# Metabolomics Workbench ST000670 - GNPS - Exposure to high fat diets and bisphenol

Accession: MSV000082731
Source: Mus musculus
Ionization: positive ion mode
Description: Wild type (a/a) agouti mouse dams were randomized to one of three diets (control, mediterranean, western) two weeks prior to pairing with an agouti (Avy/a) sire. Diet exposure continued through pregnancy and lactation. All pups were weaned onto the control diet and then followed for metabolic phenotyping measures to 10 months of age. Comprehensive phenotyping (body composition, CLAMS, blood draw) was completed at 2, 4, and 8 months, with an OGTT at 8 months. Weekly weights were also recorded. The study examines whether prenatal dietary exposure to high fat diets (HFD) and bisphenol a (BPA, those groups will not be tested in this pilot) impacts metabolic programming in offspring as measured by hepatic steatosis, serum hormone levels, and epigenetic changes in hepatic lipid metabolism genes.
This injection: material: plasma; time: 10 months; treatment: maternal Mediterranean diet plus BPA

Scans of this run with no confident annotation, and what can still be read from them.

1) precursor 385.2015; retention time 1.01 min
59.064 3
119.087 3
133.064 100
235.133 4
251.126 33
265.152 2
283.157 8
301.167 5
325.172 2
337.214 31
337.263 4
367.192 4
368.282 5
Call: C23H29O5+; most likely C23H28O5 as [M+H]+. No structure assigned. This scan alone may not settle the call. Confidence 0.80.
Annotated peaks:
- 235.133 C14H19O3+
- 133.064 C9H9O+

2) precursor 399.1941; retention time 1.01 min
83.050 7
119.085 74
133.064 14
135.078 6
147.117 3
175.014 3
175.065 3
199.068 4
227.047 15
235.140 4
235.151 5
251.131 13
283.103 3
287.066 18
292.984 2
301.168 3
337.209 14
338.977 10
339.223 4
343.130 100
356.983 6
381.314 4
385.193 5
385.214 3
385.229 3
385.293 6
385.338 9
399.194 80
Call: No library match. No confident formula. Mass differences fit C4H8 to 343.130. Small ions: 119.085 C9H11+, 83.050 C5H7O+.

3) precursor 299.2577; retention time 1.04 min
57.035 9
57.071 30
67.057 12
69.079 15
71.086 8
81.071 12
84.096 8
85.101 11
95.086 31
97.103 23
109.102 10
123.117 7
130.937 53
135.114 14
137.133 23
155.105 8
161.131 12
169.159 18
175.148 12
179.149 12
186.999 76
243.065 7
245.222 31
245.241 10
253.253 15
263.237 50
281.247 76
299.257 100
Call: C18H35O3+; most likely C18H34O3 as [M+H]+. No structure assigned. Likely class: Fatty Acyls. Confidence 0.93.
Ranked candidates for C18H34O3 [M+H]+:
- 0.16 10-Oxooctadecanoic acid, CCCCCCCCC(=O)CCCCCCCCC(=O)O
- 0.07 FA 18:1+1O, CCCCCCCCC1OC1CCCCCCCC(=O)O
- 0.04 9-Oxooctadecanoic acid, CCCCCCCCCC(=O)CCCCCCCC(=O)O
- 0.04 8-oxo-octadecanoic acid, CCCCCCCCCCC(=O)CCCCCCC(=O)O
- 0.69 other
Annotated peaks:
- 299.257 C18H35O3+ (precursor)
- 281.247 C18H33O2+
- 263.237 C18H31O+
- 253.253 C17H33O+
- 169.159 C11H21O+
- 137.133 C10H17+
- 123.117 C9H15+
- 109.102 C8H13+
- 95.086 C7H11+
- 85.101 C6H13+
- 81.071 C6H9+
- 71.086 C5H11+
- 57.071 C4H9+
- 57.035 C3H5O+

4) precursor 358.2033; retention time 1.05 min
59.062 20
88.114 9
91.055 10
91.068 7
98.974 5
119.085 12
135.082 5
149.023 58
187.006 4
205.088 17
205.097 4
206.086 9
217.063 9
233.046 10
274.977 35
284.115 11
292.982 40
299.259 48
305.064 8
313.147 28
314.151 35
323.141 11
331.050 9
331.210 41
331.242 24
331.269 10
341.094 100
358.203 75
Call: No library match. No confident formula. Mass differences fit C2H7N to 313.147. Small ions: 119.085 C9H11+, 91.055 C7H7+.

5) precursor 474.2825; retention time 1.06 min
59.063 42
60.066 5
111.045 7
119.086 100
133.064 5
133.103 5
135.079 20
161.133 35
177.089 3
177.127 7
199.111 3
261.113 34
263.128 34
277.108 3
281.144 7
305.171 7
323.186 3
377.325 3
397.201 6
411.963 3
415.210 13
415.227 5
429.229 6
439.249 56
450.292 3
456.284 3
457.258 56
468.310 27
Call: Ion formula probably C27H40NO6+. Confidence 0.61.
Annotated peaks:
- 457.258 C27H37O6+
- 439.249 C27H35O5+
- 429.229 C25H33O6+
- 415.210 C24H31O6+
- 397.201 C24H29O5+
- 263.128 C15H19O4+
- 261.113 C15H17O4+
- 177.127 C12H17O+
- 161.133 C12H17+
- 119.086 C9H11+
- 111.045 C6H7O2+

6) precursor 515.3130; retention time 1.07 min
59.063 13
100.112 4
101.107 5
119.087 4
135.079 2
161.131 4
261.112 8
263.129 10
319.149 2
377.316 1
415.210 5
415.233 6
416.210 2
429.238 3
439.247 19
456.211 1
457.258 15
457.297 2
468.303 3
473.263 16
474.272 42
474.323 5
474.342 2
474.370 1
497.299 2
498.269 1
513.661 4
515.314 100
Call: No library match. Ranked ion formulas (unconfirmed): C29H43N2O6+ (score 0.56, explains 70%). The first would be C29H42N2O6 as [M+H]+. If C29H43N2O6+: fragment formulas: 497.299 C29H41N2O5+, 473.263 C26H37N2O6+, 457.297 C28H41O5+, 457.258 C27H37O6+, 439.247 C27H35O5+, 429.238 C24H33N2O5+, 415.210 C24H31O6+, 263.129 C15H19O4+, 261.112 C15H17O4+, 101.107 C5H13N2+, 100.112 C6H14N+.

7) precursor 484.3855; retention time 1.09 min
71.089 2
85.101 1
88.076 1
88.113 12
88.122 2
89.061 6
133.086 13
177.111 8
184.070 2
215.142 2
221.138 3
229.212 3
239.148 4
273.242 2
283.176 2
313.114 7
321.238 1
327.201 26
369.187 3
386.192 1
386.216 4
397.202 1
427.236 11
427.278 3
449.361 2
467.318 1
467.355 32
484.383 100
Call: Ion formula probably C24H54NO8+. This scan alone may not settle the call. Confidence 0.75.
Annotated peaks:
- 484.383 C24H54NO8+ (precursor)
- 467.355 C24H51O8+
- 327.201 C14H31O8+
- 283.176 C12H27O7+
- 239.148 C10H23O6+
- 221.138 C10H21O5+
- 133.086 C6H13O3+
- 89.061 C4H9O2+
- 85.101 C6H13+

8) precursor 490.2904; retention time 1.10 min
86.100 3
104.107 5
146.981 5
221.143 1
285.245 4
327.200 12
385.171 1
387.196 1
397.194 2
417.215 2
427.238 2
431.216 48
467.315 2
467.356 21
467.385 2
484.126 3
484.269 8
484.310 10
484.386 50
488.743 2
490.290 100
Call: Ion formula probably C22H46NNaO7P+.

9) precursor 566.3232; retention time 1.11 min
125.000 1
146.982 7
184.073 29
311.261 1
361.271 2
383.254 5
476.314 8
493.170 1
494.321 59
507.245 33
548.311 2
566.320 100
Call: Composition C28H50NNaO7P+; not identified further. Likely class: Glycerophospholipids. Confidence 0.97.
Annotated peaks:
- 566.320 C28H50NNaO7P+ (precursor)
- 507.245 C25H41NaO7P+
- 146.982 C2H5NaO4P+

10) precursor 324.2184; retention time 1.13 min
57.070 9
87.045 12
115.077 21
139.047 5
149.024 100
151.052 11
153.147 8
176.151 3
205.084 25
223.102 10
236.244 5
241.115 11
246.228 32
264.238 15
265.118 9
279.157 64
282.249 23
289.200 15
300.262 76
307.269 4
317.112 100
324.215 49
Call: Ion formula probably C18H30NO4+. This scan alone may not settle the call. Some main peaks are unassigned, so the spectrum may be mixed.

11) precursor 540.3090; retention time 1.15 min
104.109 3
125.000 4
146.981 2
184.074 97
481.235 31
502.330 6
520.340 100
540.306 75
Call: Ion formula probably C26H48NNaO7P+. Likely class: Glycerophospholipids. Confidence 0.81.
Annotated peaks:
- 540.306 C26H48NNaO7P+ (precursor)
- 481.235 C23H39NaO7P+

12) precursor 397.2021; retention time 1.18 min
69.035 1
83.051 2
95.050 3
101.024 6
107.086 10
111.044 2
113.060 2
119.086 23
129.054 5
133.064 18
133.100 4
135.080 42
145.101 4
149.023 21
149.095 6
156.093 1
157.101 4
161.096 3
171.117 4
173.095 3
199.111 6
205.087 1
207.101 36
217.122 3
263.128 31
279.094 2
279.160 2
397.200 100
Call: Ion formula probably C24H29O5+. Confidence 0.58.
Ranked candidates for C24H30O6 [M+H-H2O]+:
- 0.10 Dimethyldibenzylidene sorbitol, Cc1ccc(C2OC3COC(c4ccc(C)c(C)c4)OC3C(C(O)CO)O2)cc1C
- 0.03 Cc1cc(C)cc(C2OC3COC(c4cc(C)cc(C)c4)OC3C(C(O)CO)O2)c1
- 0.87 other
Annotated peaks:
- 397.200 C24H29O5+ (precursor)
- 279.160 C16H23O4+
- 263.128 C15H19O4+
- 217.122 C14H17O2+
- 207.101 C12H15O3+
- 199.111 C14H15O+
- 171.117 C13H15+
- 161.096 C11H13O+
- 157.101 C12H13+
- 149.095 C10H13O+
- 149.023 C8H5O3+
- 145.101 C11H13+
- 135.080 C9H11O+
- 133.064 C9H9O+
- 129.054 C6H9O3+
- 119.086 C9H11+
- 111.044 C6H7O2+
- 107.086 C8H11+
- 101.024 C4H5O3+
- 95.050 C6H7O+

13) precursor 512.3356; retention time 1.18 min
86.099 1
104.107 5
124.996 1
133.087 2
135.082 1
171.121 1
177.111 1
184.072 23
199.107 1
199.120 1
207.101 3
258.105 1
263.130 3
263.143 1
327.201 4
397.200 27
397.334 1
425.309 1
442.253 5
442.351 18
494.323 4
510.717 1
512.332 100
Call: A weak lead: LPC 16:0;O, C24H50NO8P, [M+H]+. Confidence 0.62.
Annotated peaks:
- 512.332 C24H51NO8P+ (precursor)
- 494.323 C24H49NO7P+
- 397.200 C17H34O8P+
- 263.143 C19H19O+
- 263.130 C15H19O4+
- 207.101 C12H15O3+
- 184.072 C5H15NO4P+
- 133.087 C6H13O3+
- 104.107 C5H14NO+

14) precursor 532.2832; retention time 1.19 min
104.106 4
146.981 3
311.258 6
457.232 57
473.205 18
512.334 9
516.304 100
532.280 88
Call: Ion formula probably C24H48KNO7P+.

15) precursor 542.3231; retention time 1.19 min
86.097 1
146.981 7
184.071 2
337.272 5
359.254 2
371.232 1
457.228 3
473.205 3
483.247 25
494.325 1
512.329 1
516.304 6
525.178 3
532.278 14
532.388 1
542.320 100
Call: C26H50NNaO7P+; most likely C26H50NO7P as [M+Na]+. No structure assigned. Likely class: Glycerophospholipids. Confidence 0.94.
Annotated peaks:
- 542.320 C26H50NNaO7P+ (precursor)
- 516.304 C24H48NNaO7P+
- 483.247 C23H41NaO7P+
- 359.254 C21H36NaO3+
- 146.981 C2H5NaO4P+

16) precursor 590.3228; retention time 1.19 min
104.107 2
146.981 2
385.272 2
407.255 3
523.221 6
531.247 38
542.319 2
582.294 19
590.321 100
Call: A weak lead: LPC 22:6, C30H50NO7P, [M+Na]+. Confidence 0.58.
Annotated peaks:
- 590.321 C30H50NNaO7P+ (precursor)
- 531.247 C27H41NaO7P+
- 146.981 C2H5NaO4P+
- 104.107 C5H14NO+

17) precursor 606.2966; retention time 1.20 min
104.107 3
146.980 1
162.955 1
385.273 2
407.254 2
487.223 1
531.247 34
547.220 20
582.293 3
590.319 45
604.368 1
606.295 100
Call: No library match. No confident formula. Mass differences fit C3H9N to 547.220. Small ions: 104.107 C5H14NO+.

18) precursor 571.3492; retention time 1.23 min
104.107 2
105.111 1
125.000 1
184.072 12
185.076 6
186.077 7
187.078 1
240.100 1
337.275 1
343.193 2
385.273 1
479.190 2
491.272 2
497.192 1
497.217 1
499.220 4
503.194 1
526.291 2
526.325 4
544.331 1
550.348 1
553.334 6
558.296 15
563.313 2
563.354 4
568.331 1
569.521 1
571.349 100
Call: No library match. No confident formula. Mass differences fit CH3NO to 526.325, C2H7N to 526.291. Small ions: 104.107 C5H14NO+.

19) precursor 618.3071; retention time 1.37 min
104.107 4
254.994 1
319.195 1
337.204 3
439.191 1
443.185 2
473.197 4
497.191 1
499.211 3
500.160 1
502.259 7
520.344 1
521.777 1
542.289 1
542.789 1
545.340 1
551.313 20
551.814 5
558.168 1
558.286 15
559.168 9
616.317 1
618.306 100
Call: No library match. No confident formula. Mass differences fit C2H4O2 to 558.286. Small ions: 104.107 C5H14NO+. Often a marker: 104.107 (choline); isomers are possible.
